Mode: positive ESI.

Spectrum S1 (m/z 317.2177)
70.0655 <49> "C4H8N+"
72.0811 <35> "C4H10N+"
84.0447 <9> "C4H6NO+"
84.0809 <100> "C5H10N+"
86.0965 <34> "C5H12N+"
101.1074 <6> "C5H13N2+"
112.0868 <22> "C5H10N3+"
129.1023 <78> "C6H13N2O+"
130.0500 <14> "C5H8NO3+"
130.0864 <10> "C6H12NO2+"
143.1180 <16> "C7H15N2O+"
147.0766 <17> "C5H11N2O3+"
147.1129 <11> "C6H15N2O2+"
157.1338 <11> "C8H17N2O+"
174.0870 <19> "C6H12N3O3+"
186.1239 <19> "C8H16N3O2+"
204.1344 <7> "C8H18N3O3+"
317.2192 <36> "C14H29N4O4+ (precursor)"
Tentatively isoleucylglycyllysine, CCC(C)C(N)C(=O)NCC(=O)NC(CCCCN)C(=O)O or a related isomer (C14H28N4O4, [M+H]+). Eluted at 0.4 min.
Structure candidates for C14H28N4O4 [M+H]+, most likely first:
  leucylglycyllysine, CC(C)CC(N)C(=O)NCC(=O)NC(CCCCN)C(=O)O, p=15%
  isoleucylglycyllysine, CCC(C)C(N)C(=O)NCC(=O)NC(CCCCN)C(=O)O, p=6%
  none of these, p=79%

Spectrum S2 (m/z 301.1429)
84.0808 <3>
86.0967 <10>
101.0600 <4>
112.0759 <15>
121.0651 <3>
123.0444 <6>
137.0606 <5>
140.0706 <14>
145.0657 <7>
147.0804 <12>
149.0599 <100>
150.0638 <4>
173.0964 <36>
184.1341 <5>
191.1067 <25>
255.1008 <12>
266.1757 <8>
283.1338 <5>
Precursor loses C2H6O to 255.1008. Small ions: 140.0706 C7H10NO2+, 123.0444 C7H7O2+, 112.0759 C6H10NO+, 86.0967 C5H12N+. Eluted at 2.6 min.

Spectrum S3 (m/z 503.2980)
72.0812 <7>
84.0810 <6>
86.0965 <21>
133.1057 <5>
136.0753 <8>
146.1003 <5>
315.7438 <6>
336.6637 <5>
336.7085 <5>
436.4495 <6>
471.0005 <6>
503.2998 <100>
Small ions: 86.0965 C5H12N+, 84.0810 C5H10N+, 72.0812 C4H10N+. Commonly read as 86.0965 (leucine or isoleucine immonium), 84.0810 (lysine or pipecolate immonium), though other structures fit. Eluted at 2.7 min.

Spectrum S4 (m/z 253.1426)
81.0700 <9> "C6H9+"
107.0859 <7> "C8H11+"
109.1015 <5> "C8H13+"
133.1009 <6> "C10H13+"
135.0805 <100> "C9H11O+"
155.0860 <10> "C12H11+"
157.1013 <8> "C12H13+"
169.1015 <6> "C13H13+"
171.1168 <20> "C13H15+"
183.1165 <10>
189.1274 <6> "C13H17O+"
193.1224 <98> "C12H17O2+"
195.1013 <23> "C11H15O3+"
197.1326 <18>
210.1364 <6>
211.1473 <8>
217.1214 <7>
235.1330 <7> "C14H19O3+"
C14H21O4+; most likely C14H20O4 as [M+H]+. No structure assigned. Eluted at 4.6 min.

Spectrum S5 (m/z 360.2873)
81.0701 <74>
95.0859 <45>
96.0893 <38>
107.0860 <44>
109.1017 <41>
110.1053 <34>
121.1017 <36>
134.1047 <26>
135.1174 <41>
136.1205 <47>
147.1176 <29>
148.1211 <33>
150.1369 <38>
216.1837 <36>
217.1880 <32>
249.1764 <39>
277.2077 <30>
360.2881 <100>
Small ions: 147.1176 C11H15+, 135.1174 C10H15+, 121.1017 C9H13+, 109.1017 C8H13+, 107.0860 C8H11+, 95.0859 C7H11+, 81.0701 C6H9+. Eluted at 5.8 min.

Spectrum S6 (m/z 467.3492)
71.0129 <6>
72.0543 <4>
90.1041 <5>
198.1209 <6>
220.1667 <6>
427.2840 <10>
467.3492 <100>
Composition C29H48NaO3+; not identified further. This ion alone may not settle the call. Eluted at 9.2 min.

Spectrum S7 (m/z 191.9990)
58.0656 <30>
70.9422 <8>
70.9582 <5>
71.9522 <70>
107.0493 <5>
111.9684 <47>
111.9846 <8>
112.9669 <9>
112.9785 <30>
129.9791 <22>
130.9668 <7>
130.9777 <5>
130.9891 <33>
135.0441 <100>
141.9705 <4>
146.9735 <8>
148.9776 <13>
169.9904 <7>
Likely inorganic or metal-containing ion. Eluted at 12.1 min.

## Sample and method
Sample origin: Rattus norvegicus
MS platform: Q Exactive
Preparation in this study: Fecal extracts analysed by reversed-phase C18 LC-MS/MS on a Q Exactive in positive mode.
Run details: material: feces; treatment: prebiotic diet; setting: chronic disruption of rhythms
Project: ONR Primary - Rat - fecal
Keywords: ONR, Stool, metabolomics, sleep, GNPS
